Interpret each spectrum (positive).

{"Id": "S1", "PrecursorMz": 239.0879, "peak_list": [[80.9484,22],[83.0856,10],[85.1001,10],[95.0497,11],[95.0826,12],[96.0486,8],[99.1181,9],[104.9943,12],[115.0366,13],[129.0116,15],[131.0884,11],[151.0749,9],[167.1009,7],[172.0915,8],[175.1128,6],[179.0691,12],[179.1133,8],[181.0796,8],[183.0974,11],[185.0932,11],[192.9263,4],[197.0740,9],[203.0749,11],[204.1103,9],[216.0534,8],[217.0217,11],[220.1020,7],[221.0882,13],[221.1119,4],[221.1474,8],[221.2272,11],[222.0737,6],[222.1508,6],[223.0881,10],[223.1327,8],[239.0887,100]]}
By mass alone: 95.0497 C6H7O+, 85.1001 C6H13+, 83.0856 C6H11+. tR 78 s.

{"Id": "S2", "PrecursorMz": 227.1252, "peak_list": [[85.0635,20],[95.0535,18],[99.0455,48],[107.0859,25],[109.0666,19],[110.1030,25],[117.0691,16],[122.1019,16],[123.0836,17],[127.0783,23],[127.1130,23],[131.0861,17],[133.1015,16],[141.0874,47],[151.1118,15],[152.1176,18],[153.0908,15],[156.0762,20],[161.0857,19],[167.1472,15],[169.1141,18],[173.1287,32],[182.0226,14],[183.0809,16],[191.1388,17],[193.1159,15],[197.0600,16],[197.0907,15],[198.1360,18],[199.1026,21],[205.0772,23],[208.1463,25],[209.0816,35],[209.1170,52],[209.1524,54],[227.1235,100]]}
By mass alone: 156.0762 C6H10N3O2+, 152.1176 C8H14N3+. tR 156 s.

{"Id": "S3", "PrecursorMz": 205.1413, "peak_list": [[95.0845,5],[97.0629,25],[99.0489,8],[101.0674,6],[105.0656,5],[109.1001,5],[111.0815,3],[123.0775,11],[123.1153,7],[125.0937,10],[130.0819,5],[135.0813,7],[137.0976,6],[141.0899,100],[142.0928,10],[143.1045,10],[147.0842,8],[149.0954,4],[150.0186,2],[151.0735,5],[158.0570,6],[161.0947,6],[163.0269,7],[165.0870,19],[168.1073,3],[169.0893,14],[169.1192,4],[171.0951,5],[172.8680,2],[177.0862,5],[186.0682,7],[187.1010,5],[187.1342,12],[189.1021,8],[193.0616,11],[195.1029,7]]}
Unknown. tR 161 s.

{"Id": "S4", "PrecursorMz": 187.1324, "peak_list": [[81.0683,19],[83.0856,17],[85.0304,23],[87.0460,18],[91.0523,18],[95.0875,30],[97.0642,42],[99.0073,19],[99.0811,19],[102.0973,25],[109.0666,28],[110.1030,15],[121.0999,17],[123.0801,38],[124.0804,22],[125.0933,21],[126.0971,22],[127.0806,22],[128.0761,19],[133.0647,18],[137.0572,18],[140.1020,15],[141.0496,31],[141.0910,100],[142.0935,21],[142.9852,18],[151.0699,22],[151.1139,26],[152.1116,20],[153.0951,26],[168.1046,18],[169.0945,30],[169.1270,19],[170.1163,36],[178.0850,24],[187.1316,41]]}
Tentative composition C10H19O3+. Some main peaks are unassigned, so the spectrum may be mixed. tR 175 s.

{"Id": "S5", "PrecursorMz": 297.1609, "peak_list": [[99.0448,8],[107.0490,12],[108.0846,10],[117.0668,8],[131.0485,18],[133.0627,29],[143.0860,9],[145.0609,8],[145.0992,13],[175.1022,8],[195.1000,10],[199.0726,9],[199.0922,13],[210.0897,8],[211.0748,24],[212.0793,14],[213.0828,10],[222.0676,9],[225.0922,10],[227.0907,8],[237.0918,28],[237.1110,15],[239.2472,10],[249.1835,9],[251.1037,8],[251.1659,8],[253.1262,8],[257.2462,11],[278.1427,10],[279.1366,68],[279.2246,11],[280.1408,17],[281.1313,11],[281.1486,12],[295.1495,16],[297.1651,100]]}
By mass alone: 143.0860 C11H11+, 99.0448 C5H7O2+. tR 179 s.

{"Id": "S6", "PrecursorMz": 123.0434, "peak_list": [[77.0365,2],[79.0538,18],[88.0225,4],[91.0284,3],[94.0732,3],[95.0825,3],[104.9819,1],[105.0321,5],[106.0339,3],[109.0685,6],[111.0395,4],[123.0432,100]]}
Tentative composition C7H7O2+. May be an in-source fragment. tR 191 s.

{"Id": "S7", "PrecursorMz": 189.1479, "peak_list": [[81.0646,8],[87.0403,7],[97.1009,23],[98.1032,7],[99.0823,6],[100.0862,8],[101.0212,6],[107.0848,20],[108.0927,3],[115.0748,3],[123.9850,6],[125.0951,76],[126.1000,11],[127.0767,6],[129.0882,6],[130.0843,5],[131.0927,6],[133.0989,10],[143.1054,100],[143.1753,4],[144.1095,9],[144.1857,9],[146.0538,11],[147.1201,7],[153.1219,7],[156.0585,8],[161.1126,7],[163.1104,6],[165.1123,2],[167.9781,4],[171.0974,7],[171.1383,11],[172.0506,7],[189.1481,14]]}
C10H21O3+; most likely C10H20O3 as [M+H]+. No structure assigned. This scan alone may not settle the call. tR 256 s.
Structure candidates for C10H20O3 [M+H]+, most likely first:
r-ethyl-3-hydroxyoctanoate, CCCCCC(O)CC(=O)OCC 10%
ethyl 8-hydroxyoctanoate, CCOC(=O)CCCCCCCO 8%
something else 82%
Assigned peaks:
97.1009 = C7H13+ (C3H8O3 lost)
107.0848 = C8H11+ (C2H10O3 lost)
125.0951 = C8H13O+ (C2H8O2 lost)
171.1383 = C10H19O2+ (H2O lost)
189.1481 = C10H21O3+ (precursor)

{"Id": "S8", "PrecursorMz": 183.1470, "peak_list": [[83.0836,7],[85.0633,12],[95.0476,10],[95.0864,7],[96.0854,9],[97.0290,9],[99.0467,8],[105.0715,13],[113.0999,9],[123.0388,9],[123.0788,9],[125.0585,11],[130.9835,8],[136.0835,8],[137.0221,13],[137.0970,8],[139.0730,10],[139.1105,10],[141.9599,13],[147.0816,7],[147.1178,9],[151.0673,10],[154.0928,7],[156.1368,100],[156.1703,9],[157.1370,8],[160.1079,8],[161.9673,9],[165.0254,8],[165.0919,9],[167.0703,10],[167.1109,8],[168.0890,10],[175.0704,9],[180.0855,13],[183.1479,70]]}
Neutral losses: HCN to 156.1368. tR 264 s.

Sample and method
Listed for the study as a whole: Homo sapiens, environmental samples
Instrument: maXis
Preparation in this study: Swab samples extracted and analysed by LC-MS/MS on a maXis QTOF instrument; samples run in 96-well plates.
Sample: material: house floor surface
Title: Amazon skin and environmental samples
Accession: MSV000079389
